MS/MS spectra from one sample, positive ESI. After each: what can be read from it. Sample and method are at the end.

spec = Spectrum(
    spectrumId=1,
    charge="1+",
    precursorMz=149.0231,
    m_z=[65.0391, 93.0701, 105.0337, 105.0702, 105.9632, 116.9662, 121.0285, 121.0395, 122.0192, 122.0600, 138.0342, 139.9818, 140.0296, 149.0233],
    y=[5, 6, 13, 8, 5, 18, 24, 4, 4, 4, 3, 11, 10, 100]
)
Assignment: Ion formula C8H5O3+; adduct and structure open. Observed at 206 s.

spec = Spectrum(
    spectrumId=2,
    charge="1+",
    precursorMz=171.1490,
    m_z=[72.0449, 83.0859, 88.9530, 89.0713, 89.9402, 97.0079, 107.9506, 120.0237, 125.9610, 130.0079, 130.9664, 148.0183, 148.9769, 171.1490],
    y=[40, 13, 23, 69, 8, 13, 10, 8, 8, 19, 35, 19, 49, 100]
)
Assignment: Tentatively 3-Cyclohexyl-1,1-dimethylurea, CN(C)C(=O)NC1CCCCC1 (C9H18N2O, [M+H]+). Observed at 211 s.

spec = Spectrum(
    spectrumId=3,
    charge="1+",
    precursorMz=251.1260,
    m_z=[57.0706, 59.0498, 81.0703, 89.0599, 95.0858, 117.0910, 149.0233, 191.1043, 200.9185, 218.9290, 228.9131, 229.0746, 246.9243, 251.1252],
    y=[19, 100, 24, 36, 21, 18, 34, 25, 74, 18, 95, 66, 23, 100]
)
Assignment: Best ion formula, uncertain: C12H20NaO4+. This ion alone may not settle the call. Observed at 226 s.

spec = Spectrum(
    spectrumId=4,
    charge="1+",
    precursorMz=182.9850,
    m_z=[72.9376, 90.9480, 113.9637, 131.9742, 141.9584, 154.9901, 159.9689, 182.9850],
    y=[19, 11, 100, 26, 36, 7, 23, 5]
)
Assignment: Likely inorganic or metal-containing ion. Confidence 0.80. Observed at 213 s.

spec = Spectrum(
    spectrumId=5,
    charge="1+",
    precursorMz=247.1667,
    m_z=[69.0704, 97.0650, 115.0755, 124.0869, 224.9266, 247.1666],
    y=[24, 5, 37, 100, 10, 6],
    ion=["C5H9+", "", "", "C6H10N3+", "", "C12H19N6+ (precursor)"]
)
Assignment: Ion formula C12H19N6+; adduct and structure open. This scan alone may not settle the call. Confidence 0.94. Observed at 220 s.

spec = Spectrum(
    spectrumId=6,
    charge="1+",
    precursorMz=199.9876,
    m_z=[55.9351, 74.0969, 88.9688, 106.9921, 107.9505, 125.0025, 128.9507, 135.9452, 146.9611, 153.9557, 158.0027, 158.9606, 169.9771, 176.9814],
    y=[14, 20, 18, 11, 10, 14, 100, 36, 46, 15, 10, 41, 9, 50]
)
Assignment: Likely inorganic or metal-containing ion. Confidence 0.80. Observed at 205 s.

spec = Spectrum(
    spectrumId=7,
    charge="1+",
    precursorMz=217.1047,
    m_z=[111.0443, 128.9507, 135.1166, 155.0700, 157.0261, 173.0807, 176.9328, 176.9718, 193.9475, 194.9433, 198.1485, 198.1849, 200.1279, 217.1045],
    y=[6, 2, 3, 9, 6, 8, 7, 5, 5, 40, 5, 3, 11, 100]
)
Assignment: Unassigned. Observed at 224 s.

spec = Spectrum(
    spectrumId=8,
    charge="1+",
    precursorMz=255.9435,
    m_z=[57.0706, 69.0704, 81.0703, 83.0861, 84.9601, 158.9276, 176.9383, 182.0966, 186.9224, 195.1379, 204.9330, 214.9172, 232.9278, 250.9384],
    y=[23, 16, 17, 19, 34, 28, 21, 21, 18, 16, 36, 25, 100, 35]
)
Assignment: Not annotated. Observed at 225 s.

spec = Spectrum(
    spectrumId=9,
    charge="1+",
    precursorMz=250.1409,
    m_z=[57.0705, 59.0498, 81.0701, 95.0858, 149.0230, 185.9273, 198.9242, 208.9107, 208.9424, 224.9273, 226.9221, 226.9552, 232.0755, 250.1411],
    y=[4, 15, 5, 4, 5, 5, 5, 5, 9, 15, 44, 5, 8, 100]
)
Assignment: Best ion formula, uncertain: C12H21NNaO3+. This ion alone may not settle the call. Observed at 214 s.

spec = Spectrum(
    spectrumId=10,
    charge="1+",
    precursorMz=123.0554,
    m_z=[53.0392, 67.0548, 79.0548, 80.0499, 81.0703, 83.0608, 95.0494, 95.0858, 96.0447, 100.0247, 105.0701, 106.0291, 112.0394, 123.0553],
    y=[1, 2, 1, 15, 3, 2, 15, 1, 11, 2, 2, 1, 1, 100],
    ion=["C4H5+ (loss of C2H2N2O)", "C5H7+ (loss of CN2O)", "", "C5H6N+ (loss of HNCO)", "", "", "", "", "C5H6NO+ (loss of HCN)", "", "", "C6H4NO+ (loss of NH3)", "", "C6H7N2O+ (precursor)"]
)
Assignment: Ion formula C6H7N2O+; adduct and structure open. Likely class: Pyridines and derivatives. Confidence 1.00. Observed at 231 s.

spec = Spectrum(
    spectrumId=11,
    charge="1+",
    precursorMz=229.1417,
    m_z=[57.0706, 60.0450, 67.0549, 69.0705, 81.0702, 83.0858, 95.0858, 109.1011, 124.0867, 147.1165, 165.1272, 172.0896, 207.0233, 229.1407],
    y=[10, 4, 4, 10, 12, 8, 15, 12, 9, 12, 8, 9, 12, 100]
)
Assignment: Precursor loses CH2O2 + H2O to 165.1272. Small ions: 165.1272 C11H17O+, 124.0867 C6H10N3+, 109.1011 C8H13+. Observed at 231 s.

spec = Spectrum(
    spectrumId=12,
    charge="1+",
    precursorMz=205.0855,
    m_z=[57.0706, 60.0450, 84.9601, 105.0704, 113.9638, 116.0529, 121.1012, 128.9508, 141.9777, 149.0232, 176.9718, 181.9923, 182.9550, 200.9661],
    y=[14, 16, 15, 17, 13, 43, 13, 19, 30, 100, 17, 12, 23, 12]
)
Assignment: Ion formula C12H13O3+; adduct and structure open. May be an in-source fragment. Observed at 224 s.

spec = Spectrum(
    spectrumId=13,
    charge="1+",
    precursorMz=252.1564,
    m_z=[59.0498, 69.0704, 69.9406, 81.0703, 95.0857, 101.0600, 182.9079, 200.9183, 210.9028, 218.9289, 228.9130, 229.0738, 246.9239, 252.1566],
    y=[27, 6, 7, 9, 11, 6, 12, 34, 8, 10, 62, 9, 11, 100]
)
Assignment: Small ions: 101.0600 C5H9O2+, 95.0857 C7H11+, 81.0703 C6H9+, 69.0704 C5H9+. Observed at 206 s.

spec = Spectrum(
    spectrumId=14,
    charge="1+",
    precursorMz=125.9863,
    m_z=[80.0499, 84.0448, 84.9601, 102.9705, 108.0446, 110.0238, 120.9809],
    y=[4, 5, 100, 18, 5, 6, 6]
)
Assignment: Probably not a sample metabolite as such: calcium adduct ion, CaC3H4NO2+. Confidence 0.65. Observed at 216 s.

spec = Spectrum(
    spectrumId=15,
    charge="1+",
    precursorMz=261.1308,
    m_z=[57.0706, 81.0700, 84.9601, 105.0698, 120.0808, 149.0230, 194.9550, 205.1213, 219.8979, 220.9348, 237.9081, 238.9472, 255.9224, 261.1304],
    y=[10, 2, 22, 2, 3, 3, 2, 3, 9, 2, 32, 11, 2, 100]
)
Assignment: Small ions: 120.0808 C8H10N+, 105.0698 C8H9+, 81.0700 C6H9+. Observed at 214 s.

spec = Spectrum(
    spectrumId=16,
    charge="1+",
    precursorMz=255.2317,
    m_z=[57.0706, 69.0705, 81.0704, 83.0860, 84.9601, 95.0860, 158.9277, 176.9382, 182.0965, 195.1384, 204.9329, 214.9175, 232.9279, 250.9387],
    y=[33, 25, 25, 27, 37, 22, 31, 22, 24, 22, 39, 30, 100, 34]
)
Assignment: Ion formula C16H31O2+; adduct and structure open. Some main peaks are unassigned, so the spectrum may be mixed. Observed at 228 s.

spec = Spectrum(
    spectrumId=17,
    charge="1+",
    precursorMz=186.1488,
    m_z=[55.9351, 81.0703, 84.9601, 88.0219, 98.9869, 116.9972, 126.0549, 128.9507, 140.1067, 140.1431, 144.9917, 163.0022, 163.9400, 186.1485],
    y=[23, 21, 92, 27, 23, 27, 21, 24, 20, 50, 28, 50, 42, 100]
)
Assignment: C10H20NO2+; most likely C10H19NO2 as [M+H]+. No structure assigned. Some main peaks are unassigned, so the spectrum may be mixed. Observed at 207 s.

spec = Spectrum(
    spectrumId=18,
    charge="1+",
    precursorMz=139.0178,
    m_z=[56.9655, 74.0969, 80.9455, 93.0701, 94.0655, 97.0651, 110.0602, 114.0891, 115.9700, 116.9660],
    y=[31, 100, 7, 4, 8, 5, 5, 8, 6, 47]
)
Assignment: Unassigned. Observed at 218 s.

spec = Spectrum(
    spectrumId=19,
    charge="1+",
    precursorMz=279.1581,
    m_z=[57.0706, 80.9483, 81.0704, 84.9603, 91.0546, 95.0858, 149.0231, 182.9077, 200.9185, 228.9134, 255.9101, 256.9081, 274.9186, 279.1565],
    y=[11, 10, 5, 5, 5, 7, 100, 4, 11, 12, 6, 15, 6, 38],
    ion=["C4H9+", "", "C6H9+", "", "C7H7+", "C7H11+", "C8H5O3+", "", "", "", "", "", "", "C16H23O4+ (precursor)"]
)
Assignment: C16H23O4+; most likely C16H22O4 as [M+H]+. No structure assigned. Likely class: Benzene and substituted derivatives. Confidence 0.88. Observed at 219 s.
Candidates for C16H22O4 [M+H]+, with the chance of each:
  Dibutyl phthalate, CCCCOC(=O)c1ccccc1C(=O)OCCCC: 13%
  Diisobutyl phthalate, CC(C)COC(=O)c1ccccc1C(=O)OCC(C)C: 5%
  O=C1CCC2(CC1)OOC1(O2)C2CC3CC(C2)CC1C3: 4%
  MEHP, CCCCC(CC)COC(=O)c1ccccc1C(=O)O: 3%
  other: 75%

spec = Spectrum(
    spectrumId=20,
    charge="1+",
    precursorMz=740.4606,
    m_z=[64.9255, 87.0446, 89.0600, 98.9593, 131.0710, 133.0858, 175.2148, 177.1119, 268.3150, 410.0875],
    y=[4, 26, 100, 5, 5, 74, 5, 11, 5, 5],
    ion=["", "C4H7O2+", "C4H9O2+", "", "C6H11O3+", "C6H13O3+", "", "C8H17O4+", "", ""]
)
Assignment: Likely HO-PEG16-OH, OCCOCCOCCOCCOCCOCCOCCOCCOCCOCCOCCOCCOCCOCCOCCOCCO (C32H66O17, [M+NH4]+). Confidence 0.83. Observed at 214 s.
Candidates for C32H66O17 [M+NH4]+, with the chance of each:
  HO-PEG16-OH, OCCOCCOCCOCCOCCOCCOCCOCCOCCOCCOCCOCCOCCOCCOCCOCCO: 83%
  other: 17%

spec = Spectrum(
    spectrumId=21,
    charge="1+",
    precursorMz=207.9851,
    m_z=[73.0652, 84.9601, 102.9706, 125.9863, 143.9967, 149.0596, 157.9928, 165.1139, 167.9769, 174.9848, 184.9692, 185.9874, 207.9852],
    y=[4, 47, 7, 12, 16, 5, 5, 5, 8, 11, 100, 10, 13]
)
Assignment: Probably not a sample metabolite as such: calcium adduct ion, CaC6H6N3OS+. Confidence 0.61. Observed at 223 s.

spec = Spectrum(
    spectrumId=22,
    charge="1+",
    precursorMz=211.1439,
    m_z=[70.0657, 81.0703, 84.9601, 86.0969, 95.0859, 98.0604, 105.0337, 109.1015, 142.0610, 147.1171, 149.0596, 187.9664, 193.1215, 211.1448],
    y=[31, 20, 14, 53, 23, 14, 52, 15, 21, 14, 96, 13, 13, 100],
    ion=["C4H8N+", "C6H9+", "", "C5H12N+", "C7H11+", "C5H8NO+", "C7H5O+", "C8H13+", "", "", "", "", "", "C11H19N2O2+ (precursor)"]
)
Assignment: Best ion formula, uncertain: C11H19N2O2+. Confidence 0.66. Observed at 220 s.

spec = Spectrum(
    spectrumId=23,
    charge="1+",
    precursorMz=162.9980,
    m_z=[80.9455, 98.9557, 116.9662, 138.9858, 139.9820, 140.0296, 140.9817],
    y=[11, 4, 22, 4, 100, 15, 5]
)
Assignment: Likely inorganic or metal-containing ion. Confidence 0.80. Observed at 208 s.

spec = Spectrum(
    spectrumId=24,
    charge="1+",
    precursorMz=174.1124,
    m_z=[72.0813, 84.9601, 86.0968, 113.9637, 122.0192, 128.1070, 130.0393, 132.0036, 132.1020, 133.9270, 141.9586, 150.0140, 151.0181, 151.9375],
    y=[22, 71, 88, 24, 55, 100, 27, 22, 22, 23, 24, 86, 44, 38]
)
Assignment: C8H16NO3+; most likely C8H15NO3 as [M+H]+. No structure assigned. Observed at 225 s.

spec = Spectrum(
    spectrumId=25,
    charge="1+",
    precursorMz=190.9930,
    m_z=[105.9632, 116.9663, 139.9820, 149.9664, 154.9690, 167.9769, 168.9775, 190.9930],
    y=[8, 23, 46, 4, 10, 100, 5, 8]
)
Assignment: Likely inorganic or metal-containing ion. Confidence 0.80. Observed at 223 s.

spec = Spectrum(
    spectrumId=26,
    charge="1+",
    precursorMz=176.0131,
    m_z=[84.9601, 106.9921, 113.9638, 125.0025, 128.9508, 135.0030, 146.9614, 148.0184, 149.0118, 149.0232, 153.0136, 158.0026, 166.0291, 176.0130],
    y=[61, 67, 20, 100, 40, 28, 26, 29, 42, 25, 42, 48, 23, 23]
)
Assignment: Probably not a sample metabolite as such: calcium adduct ion, CaC6H6N3O+. This scan alone may not settle the call. Confidence 0.81. Observed at 218 s.

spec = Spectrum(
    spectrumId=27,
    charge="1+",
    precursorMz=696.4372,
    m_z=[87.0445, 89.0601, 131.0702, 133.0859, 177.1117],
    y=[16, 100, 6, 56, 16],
    ion=["C4H7O2+", "C4H9O2+", "C6H11O3+", "C6H13O3+", "C8H17O4+"]
)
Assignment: Likely HO-PEG15-OH, OCCOCCOCCOCCOCCOCCOCCOCCOCCOCCOCCOCCOCCOCCOCCO (C30H62O16, [M+NH4]+). Confidence 0.89. Observed at 208 s.
Candidates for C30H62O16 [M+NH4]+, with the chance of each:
  HO-PEG15-OH, OCCOCCOCCOCCOCCOCCOCCOCCOCCOCCOCCOCCOCCOCCOCCO: 89%
  other: 11%

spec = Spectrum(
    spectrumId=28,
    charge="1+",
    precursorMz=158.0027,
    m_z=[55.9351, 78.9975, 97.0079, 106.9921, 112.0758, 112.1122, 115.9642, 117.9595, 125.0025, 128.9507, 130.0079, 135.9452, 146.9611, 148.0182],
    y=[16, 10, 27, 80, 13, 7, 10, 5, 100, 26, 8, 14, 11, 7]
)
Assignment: Not annotated. Observed at 209 s.

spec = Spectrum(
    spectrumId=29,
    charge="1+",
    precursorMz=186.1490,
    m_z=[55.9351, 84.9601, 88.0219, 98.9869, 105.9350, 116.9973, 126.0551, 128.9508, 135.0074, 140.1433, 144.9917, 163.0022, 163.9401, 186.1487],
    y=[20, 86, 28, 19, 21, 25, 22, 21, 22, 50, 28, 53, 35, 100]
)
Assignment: C10H20NO2+; most likely C10H19NO2 as [M+H]+. No structure assigned. Some main peaks are unassigned, so the spectrum may be mixed. Observed at 228 s.

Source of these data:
Mass spectrometer: Q Exactive
Method: C18 positive ESI Q Exactive Plus
Run type: standard
Project: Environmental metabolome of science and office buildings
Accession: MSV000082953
